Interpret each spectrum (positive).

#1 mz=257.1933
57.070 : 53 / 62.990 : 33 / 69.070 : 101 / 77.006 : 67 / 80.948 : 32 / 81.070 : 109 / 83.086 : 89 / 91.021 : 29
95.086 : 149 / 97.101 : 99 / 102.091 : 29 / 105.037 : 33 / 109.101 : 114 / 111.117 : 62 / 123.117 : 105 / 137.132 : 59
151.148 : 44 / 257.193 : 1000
Low-mass fragments fit 151.148 C11H19+, 137.132 C10H17+, 123.117 C9H15+, 111.117 C8H15+, 109.101 C8H13+, 97.101 C7H13+, 95.086 C7H11+, 83.086 C6H11+, 81.070 C6H9+, 69.070 C5H9+, 57.070 C4H9+. Formula: undetermined. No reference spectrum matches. RT 251 s.

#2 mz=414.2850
57.070 : 210 <C4H9+> / 83.049 : 21 / 119.086 : 1000 <C9H11+> / 133.065 : 74 <C9H9O+> / 135.081 : 46 <C9H11O+> / 137.097 : 65 <C9H13O+> / 165.092 : 65 <C10H13O2+> / 165.128 : 520 <C11H17O+>
166.131 : 34 / 191.107 : 44 <C12H15O2+> / 277.179 : 232
Likely formula C22H36O6 ([M+NH4]+, ion C22H40NO6+). (p = 0.86). RT 251 s.

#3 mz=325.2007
57.070 : 119 <C4H9+> / 111.044 : 57 <C6H7O2+> / 115.039 : 32 / 153.055 : 85 <C8H9O3+> / 181.050 : 59 <C9H9O4+> / 181.122 : 26 / 191.107 : 50 <C12H15O2+> / 193.159 : 53 <C13H21O+>
209.117 : 1000 <C12H17O3+> / 210.121 : 46 / 219.102 : 29 / 237.112 : 831 <C13H17O4+ (C5H12O lost)> / 238.116 : 42 / 251.128 : 30 / 269.138 : 184 <C14H21O5+ (C4H8 lost)> / 293.174 : 63 <C17H25O4+ (CH4O lost)>
325.201 : 45 <precursor>
Likely formula C18H28O5 ([M+H]+, ion C18H29O5+). (p = 0.83). RT 251 s.

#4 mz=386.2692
57.070 : 418 <C4H9+> / 80.948 : 56 / 83.049 : 186 <C5H7O+> / 102.092 : 65 <C5H12NO+> / 199.112 : 44 <C14H15O+> / 218.081 : 368 <C12H12NO3+> / 274.143 : 698 <C16H20NO3+> / 275.146 : 28
312.195 : 26 / 313.120 : 272 / 313.179 : 65 <C20H25O3+ (C4H11N lost)> / 327.157 : 21 / 330.206 : 1000 <C20H28NO3+ (C4H8 lost)> / 331.209 : 72 / 341.252 : 22 / 369.183 : 77
369.244 : 21 / 386.270 : 240 <precursor>
Likely formula C24H35NO3 ([M+H]+, ion C24H36NO3+). (p = 0.85). RT 251 s.

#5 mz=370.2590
57.070 : 80 <C4H9+> / 83.049 : 152 <C5H7O+> / 101.071 : 38 / 111.044 : 33 / 153.055 : 32 / 181.050 : 37 / 209.117 : 704 <C12H17O3+> / 210.121 : 46
237.112 : 1000 / 238.116 : 64 / 269.138 : 377 <C14H21O5+> / 293.175 : 194 <C17H25O4+ (C3H11NO lost)> / 313.118 : 85 / 314.123 : 31 / 325.201 : 436 <C18H29O5+ (C2H7N lost)>
Best ion formula, uncertain: C20H36NO5+. (p = 0.60). RT 251 s.

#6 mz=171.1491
55.055 : 45 <C4H7+> / 69.070 : 24 / 72.045 : 545 <C3H6NO+ (C6H13N lost)> / 72.081 : 29 <C4H10N+ (C5H9NO lost)> / 83.086 : 164 <C6H11+ (C3H8N2O lost)> / 88.953 : 279 / 89.071 : 702 <C3H9N2O+ (C6H10 lost)> / 100.112 : 563 <C6H14N+ (C3H5NO lost)>
106.963 : 77 / 107.950 : 24 / 113.108 : 33 <C6H13N2+ (C3H6O lost)> / 125.961 : 39 / 130.061 : 285 / 130.966 : 95 / 142.147 : 150 / 147.945 : 46
148.977 : 230 / 171.149 : 1000 <precursor>
Likely formula C9H18N2O ([M+H]+, ion C9H19N2O+). (p = 0.90). RT 251 s.

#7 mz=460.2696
57.070 : 112 <C4H9+> / 69.034 : 27 / 80.948 : 23 / 107.086 : 64 <C8H11+> / 119.086 : 1000 <C9H11+> / 120.089 : 34 / 129.055 : 27 / 133.065 : 125 <C9H9O+>
135.081 : 275 <C9H11O+> / 147.065 : 25 / 281.139 : 26 / 329.178 : 23 / 403.213 : 24
Likely formula C26H34O6 ([M+NH4]+, ion C26H38NO6+). A better scan would help confirm this. (p = 0.76). RT 253 s.

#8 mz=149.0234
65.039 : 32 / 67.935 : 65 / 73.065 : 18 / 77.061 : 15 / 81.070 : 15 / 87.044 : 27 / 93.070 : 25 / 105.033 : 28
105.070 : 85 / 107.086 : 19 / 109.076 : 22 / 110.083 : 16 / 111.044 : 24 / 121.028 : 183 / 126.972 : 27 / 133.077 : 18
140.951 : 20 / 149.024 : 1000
Composition C8H5O3+; not identified further. RT 255 s.

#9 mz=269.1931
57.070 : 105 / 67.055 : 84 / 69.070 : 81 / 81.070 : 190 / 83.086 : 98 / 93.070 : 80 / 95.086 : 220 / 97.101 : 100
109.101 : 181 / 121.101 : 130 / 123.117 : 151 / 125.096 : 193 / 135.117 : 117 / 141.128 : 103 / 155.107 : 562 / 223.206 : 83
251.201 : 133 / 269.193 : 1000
Low-mass fragments fit 141.128 C9H17O+, 135.117 C10H15+, 125.096 C8H13O+, 123.117 C9H15+, 121.101 C9H13+, 109.101 C8H13+, 97.101 C7H13+, 95.086 C7H11+, 93.070 C7H9+, 83.086 C6H11+, 81.070 C6H9+, 69.070 C5H9+, 67.055 C5H7+, 57.070 C4H9+. Formula: undetermined. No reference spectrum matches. RT 255 s.

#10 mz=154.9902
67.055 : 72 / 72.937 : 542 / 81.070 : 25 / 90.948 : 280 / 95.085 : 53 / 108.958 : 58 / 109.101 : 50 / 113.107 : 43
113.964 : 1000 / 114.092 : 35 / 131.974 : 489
Reads as inorganic or metal-containing ion. (p = 0.80). RT 256 s.

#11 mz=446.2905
57.070 : 953 <C4H9+> / 73.009 : 53 / 95.086 : 113 <C7H11+> / 109.102 : 107 <C8H13+> / 123.038 : 59 / 123.117 : 58 <C9H15+> / 125.097 : 76 <C8H13O+> / 133.065 : 153 <C9H9O+>
149.097 : 81 <C10H13O+> / 195.138 : 334 <C12H19O2+> / 197.081 : 102 <C10H13O4+> / 297.149 : 364 / 299.165 : 107 <C19H23O3+> / 383.221 : 1000 <C24H31O4+ (C2H9NO lost)>
Likely formula C26H36O5 ([M+NH4]+, ion C26H40NO5+). (p = 0.87). RT 257 s.

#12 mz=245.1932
55.055 : 75 <C4H7+> / 57.070 : 135 <C4H9+> / 62.990 : 59 <CH3OS+> / 67.055 : 23 <C5H7+> / 69.070 : 232 <C5H9+> / 71.086 : 79 <C5H11+> / 73.011 : 14 <C3H5S+> / 77.006 : 123 <C2H5OS+>
81.070 : 44 <C6H9+> / 83.086 : 154 <C6H11+> / 85.101 : 39 <C6H13+> / 87.027 : 39 <C4H7S+> / 91.021 : 66 <C3H7OS+> / 95.086 : 37 <C7H11+> / 97.101 : 132 <C7H13+> / 109.101 : 32 <C8H13+>
111.117 : 47 <C8H15+> / 245.193 : 1000 <precursor>
Likely formula C14H28OS ([M+H]+, ion C14H29OS+). (p = 0.80). RT 258 s.

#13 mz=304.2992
57.070 : 29 <C4H9+> / 58.066 : 172 <C3H8N+> / 81.070 : 17 / 85.065 : 45 / 91.054 : 522 <C7H7+> / 92.058 : 21 / 101.071 : 18 / 212.238 : 252 <C14H30N+ (C7H8 lost)>
213.241 : 14 / 249.111 : 16 / 251.179 : 20 / 269.190 : 16 / 273.112 : 49 / 291.123 : 24 / 304.300 : 1000 <precursor>
Tentatively Benzododecinium, CCCCCCCCCCCC[N+](C)(C)Cc1ccccc1 or a related isomer (C21H38N, [M]+). Class: Benzene and substituted derivatives. (p = 0.68). RT 258 s.
Chance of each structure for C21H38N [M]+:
0.68 Benzododecinium, CCCCCCCCCCCC[N+](C)(C)Cc1ccccc1
0.32 none of these

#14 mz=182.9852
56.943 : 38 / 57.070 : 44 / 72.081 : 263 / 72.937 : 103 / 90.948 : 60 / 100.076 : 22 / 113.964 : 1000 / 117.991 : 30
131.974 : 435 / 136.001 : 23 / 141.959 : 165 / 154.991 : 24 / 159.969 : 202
Probably not a sample metabolite as such: iron adduct ion, FeC5H7N2O2+. (p = 0.82). RT 258 s.

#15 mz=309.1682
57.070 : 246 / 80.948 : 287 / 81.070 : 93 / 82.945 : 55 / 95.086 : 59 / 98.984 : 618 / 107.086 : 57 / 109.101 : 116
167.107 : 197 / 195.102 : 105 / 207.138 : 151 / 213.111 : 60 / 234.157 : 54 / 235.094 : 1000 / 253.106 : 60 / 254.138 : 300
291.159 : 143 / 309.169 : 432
Losses from the precursor: H2O to 291.159. Low-mass fragments fit 109.101 C8H13+, 107.086 C8H11+, 95.086 C7H11+, 81.070 C6H9+, 57.070 C4H9+. Formula: undetermined. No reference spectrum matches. RT 260 s.

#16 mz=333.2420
57.070 : 650 <C4H9+> / 58.066 : 137 / 81.070 : 124 <C6H9+> / 84.024 : 66 / 91.054 : 604 <C7H7+> / 95.086 : 134 <C7H11+> / 109.102 : 98 <C8H13+> / 123.117 : 74 <C9H15+>
175.112 : 98 <C12H15O+> / 203.107 : 869 <C13H15O2+> / 216.123 : 72 / 233.154 : 227 <C15H21O2+> / 240.269 : 96 / 259.170 : 1000 <C17H23O2+ (C4H10O lost)> / 260.171 : 87 / 277.179 : 983 <C17H25O3+ (C4H8 lost)>
287.077 : 62 / 333.242 : 354 <precursor>
Likely formula C21H32O3 ([M+H]+, ion C21H33O3+). (p = 0.78). RT 261 s.

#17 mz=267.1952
57.034 : 20 / 57.070 : 195 <C4H9+> / 81.034 : 21 / 98.984 : 133 / 109.065 : 35 / 111.044 : 91 <C6H7O2+> / 113.060 : 37 / 137.060 : 126 <C8H9O2+>
137.096 : 53 <C9H13O+> / 155.070 : 454 <C8H11O3+> / 156.074 : 20 / 165.128 : 68 <C11H17O+> / 193.123 : 210 <C12H17O2+ (C4H10O lost)> / 211.133 : 1000 <C12H19O3+ (C4H8 lost)> / 212.136 : 57 / 267.195 : 139 <precursor>
Likely formula C16H26O3 ([M+H]+, ion C16H27O3+). (p = 0.87). RT 261 s.

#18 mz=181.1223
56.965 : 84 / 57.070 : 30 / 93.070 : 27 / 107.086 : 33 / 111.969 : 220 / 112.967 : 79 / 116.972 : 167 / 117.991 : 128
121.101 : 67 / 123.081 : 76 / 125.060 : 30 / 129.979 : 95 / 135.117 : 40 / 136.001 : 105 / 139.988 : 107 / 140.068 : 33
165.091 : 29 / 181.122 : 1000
Composition C11H17O2+; not identified further. A better scan would help confirm this. RT 262 s.

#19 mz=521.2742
57.070 : 567 <C4H9+> / 97.065 : 119 <C6H9O+> / 101.071 : 155 / 135.117 : 93 <C10H15+> / 179.071 : 122 <C10H11O3+> / 179.107 : 151 <C11H15O2+> / 249.110 : 149 / 273.112 : 228 <C16H17O4+>
329.174 : 605 <C20H25O4+> / 341.176 : 98 <C21H25O4+> / 343.155 : 148 <C20H23O5+> / 347.185 : 303 <C20H27O5+> / 359.186 : 154 <C21H27O5+> / 361.165 : 155 <C20H25O6+> / 399.215 : 157 <C24H31O5+> / 417.227 : 1000 <C24H33O6+>
425.232 : 94 <C26H33O5+ (C2H8O4 lost)> / 443.244 : 109 <C26H35O6+ (C2H6O3 lost)>
Likely formula C28H40O9 ([M+H]+, ion C28H41O9+). (p = 0.87). RT 262 s.

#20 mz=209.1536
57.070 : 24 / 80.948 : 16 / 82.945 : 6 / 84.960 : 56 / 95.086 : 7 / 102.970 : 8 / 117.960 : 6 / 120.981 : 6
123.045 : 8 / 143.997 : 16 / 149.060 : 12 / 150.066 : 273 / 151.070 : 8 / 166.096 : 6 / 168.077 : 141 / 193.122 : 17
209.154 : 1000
Composition C13H21O2+; not identified further. A better scan would help confirm this. RT 262 s.

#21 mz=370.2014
57.070 : 1000 <C4H9+> / 69.070 : 38 / 70.986 : 41 / 80.948 : 228 / 81.070 : 54 <C6H9+> / 95.086 : 55 <C7H11+> / 124.087 : 81 / 167.939 : 47
177.091 : 184 <C11H13O2+> / 193.086 : 65 <C11H13O3+> / 249.149 : 207 <C15H21O3+> / 267.158 : 74 / 351.219 : 68 / 352.223 : 67
Best ion formula, uncertain: C22H28NO4+. A better scan would help confirm this. (p = 0.71). RT 262 s.

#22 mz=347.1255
55.055 : 110 <C4H7+> / 57.070 : 1000 <C4H9+> / 80.948 : 408 / 81.070 : 136 <C6H9+> / 84.045 : 264 / 95.086 : 543 <C7H11+> / 109.102 : 107 <C8H13+> / 123.117 : 590 <C9H15+>
125.097 : 103 <C8H13O+> / 151.149 : 332 / 163.076 : 91 <C10H11O2+> / 168.110 : 87 / 171.126 : 89 / 177.128 : 104 <C12H17O+> / 217.145 : 89 / 245.116 : 95
329.174 : 327 / 347.127 : 545 <precursor>
Best ion formula, uncertain: C20H20NaO4+. Another ion of the same compound would help confirm this. (p = 0.76). RT 263 s.

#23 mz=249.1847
57.070 : 229 <C4H9+> / 137.060 : 108 <C8H9O2+> / 193.123 : 725 <C12H17O2+ (C4H8 lost)> / 194.126 : 39 / 221.190 : 42 <C15H25O+ (CO lost)> / 249.185 : 1000 <precursor>
Likely 3',5'-Bis(tert-butyl)-4'-hydroxyacetophenone, CC(=O)c1cc(C(C)(C)C)c(O)c(C(C)(C)C)c1 (C16H24O2, [M+H]+). (p = 0.76). RT 263 s.
Chance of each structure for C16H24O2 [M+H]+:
0.76 3',5'-Bis(tert-butyl)-4'-hydroxyacetophenone, CC(=O)c1cc(C(C)(C)C)c(O)c(C(C)(C)C)c1
0.03 1-(3,5-ditert-butyl-2-hydroxyphenyl)ethanone, CC(=O)c1cc(C(C)(C)C)cc(C(C)(C)C)c1O
0.03 7-tert-butyl-2,2,8-trimethyl-3,4-dihydrochromen-6-ol, Cc1c2c(cc(O)c1C(C)(C)C)CCC(C)(C)O2
0.18 none of these

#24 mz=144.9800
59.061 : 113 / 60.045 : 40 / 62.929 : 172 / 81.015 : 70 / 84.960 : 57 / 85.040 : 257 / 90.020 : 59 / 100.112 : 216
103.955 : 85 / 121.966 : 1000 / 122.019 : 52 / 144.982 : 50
Formula: undetermined. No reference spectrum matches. RT 263 s.

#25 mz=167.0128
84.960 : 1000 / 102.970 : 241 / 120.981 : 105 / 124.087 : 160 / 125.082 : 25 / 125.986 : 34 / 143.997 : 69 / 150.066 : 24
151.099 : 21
Probably not a sample metabolite as such: calcium adduct ion, CaC5H7N2O2+. (p = 0.89). RT 263 s.

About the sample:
Source given for the study: environmental samples
Instrument: Q Exactive
Preparation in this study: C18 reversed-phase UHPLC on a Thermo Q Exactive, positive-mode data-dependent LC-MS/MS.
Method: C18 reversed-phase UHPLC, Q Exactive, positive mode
Title: EMP 500 Metabolomics
Accession: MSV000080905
